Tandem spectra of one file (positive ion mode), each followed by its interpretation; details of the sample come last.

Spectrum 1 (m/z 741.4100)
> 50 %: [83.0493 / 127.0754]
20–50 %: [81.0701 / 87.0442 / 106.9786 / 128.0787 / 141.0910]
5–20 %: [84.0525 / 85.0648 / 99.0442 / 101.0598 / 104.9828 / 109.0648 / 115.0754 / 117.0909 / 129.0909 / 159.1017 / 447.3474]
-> Low-mass fragments fit 159.1017 C8H15O3+, 141.0910 C8H13O2+, 129.0909 C7H13O2+, 127.0754 C7H11O2+, 117.0909 C6H13O2+, 115.0754 C6H11O2+, 109.0648 C7H9O+, 101.0598 C5H9O2+, 99.0442 C5H7O2+, 87.0442 C4H7O2+, 85.0648 C5H9O+, 83.0493 C5H7O+, 81.0701 C6H9+. It comes off at 8.5 min.

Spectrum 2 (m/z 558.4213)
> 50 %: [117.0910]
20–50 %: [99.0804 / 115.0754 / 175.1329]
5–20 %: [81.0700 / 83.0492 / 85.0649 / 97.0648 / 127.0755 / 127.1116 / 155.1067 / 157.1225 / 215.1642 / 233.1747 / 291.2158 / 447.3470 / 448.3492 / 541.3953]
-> Low-mass fragments fit 157.1225 C9H17O2+, 155.1067 C9H15O2+, 127.1116 C8H15O+, 127.0755 C7H11O2+, 117.0910 C6H13O2+, 115.0754 C6H11O2+, 99.0804 C6H11O+, 97.0648 C6H9O+, 85.0649 C5H9O+, 83.0492 C5H7O+, 81.0700 C6H9+. It comes off at 8.6 min.

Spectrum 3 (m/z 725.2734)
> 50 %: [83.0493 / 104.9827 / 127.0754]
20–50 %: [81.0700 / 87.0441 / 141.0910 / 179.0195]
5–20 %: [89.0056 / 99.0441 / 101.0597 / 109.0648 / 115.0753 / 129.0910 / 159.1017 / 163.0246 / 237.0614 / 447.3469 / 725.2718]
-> Low-mass fragments fit 159.1017 C8H15O3+, 141.0910 C8H13O2+, 129.0910 C7H13O2+, 127.0754 C7H11O2+, 115.0753 C6H11O2+, 109.0648 C7H9O+, 101.0597 C5H9O2+, 99.0441 C5H7O2+, 87.0441 C4H7O2+, 83.0493 C5H7O+, 81.0700 C6H9+. It comes off at 8.5 min.

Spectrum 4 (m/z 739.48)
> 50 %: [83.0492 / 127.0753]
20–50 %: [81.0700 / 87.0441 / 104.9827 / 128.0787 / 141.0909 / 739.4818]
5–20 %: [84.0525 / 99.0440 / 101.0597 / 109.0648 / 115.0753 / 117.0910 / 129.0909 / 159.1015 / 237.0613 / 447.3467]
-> Low-mass fragments fit 159.1015 C8H15O3+, 141.0909 C8H13O2+, 129.0909 C7H13O2+, 127.0753 C7H11O2+, 117.0910 C6H13O2+, 115.0753 C6H11O2+, 109.0648 C7H9O+, 101.0597 C5H9O2+, 99.0440 C5H7O2+, 87.0441 C4H7O2+, 83.0492 C5H7O+, 81.0700 C6H9+. It comes off at 8.6 min.

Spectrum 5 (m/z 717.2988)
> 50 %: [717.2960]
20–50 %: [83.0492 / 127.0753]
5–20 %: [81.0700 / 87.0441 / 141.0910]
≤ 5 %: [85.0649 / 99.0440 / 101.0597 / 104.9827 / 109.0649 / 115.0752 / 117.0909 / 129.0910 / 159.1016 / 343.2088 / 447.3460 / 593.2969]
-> Low-mass fragments fit 159.1016 C8H15O3+, 141.0910 C8H13O2+, 129.0910 C7H13O2+, 127.0753 C7H11O2+, 117.0909 C6H13O2+, 115.0752 C6H11O2+, 109.0649 C7H9O+, 101.0597 C5H9O2+, 99.0440 C5H7O2+, 87.0441 C4H7O2+, 85.0649 C5H9O+, 83.0492 C5H7O+, 81.0700 C6H9+. It comes off at 8.6 min.

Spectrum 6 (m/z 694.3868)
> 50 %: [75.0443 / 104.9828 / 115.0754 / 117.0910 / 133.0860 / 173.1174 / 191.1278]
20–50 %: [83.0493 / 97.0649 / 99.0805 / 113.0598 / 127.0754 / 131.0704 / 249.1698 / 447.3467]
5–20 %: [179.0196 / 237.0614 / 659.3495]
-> Low-mass fragments fit 173.1174 C9H17O3+, 133.0860 C6H13O3+, 131.0704 C6H11O3+, 127.0754 C7H11O2+, 117.0910 C6H13O2+, 115.0754 C6H11O2+, 113.0598 C6H9O2+, 99.0805 C6H11O+, 97.0649 C6H9O+, 83.0493 C5H7O+, 75.0443 C3H7O2+. Possible markers: 133.0860 (polyethylene glycol unit). It comes off at 8.5 min.

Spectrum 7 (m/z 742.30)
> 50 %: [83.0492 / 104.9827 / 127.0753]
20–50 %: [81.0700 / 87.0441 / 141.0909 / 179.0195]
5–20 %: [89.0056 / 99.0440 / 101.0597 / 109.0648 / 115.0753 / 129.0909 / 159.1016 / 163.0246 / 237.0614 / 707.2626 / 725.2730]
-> Low-mass fragments fit 159.1016 C8H15O3+, 141.0909 C8H13O2+, 129.0909 C7H13O2+, 127.0753 C7H11O2+, 115.0753 C6H11O2+, 109.0648 C7H9O+, 101.0597 C5H9O2+, 99.0440 C5H7O2+, 87.0441 C4H7O2+, 83.0492 C5H7O+, 81.0700 C6H9+. It comes off at 8.5 min.

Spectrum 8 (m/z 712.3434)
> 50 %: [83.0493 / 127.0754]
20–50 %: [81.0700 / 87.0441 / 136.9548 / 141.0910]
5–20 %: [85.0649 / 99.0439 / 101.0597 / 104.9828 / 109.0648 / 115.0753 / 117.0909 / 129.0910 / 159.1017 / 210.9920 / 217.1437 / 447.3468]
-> Low-mass fragments fit 159.1017 C8H15O3+, 141.0910 C8H13O2+, 129.0910 C7H13O2+, 127.0754 C7H11O2+, 117.0909 C6H13O2+, 115.0753 C6H11O2+, 109.0648 C7H9O+, 101.0597 C5H9O2+, 99.0439 C5H7O2+, 87.0441 C4H7O2+, 85.0649 C5H9O+, 83.0493 C5H7O+, 81.0700 C6H9+. It comes off at 8.5 min.

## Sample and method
Source given for the study: environmental samples
Mass spectrometer: Q Exactive
Preparation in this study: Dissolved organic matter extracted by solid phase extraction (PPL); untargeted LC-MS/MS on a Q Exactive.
Run details: material: coral reef dissolved organic matter (PPL extract); setting: coral reef incubation experiment; extract: solid phase extraction PPL
Study: Coral reef DOM - REACTOME Hawaii 2017
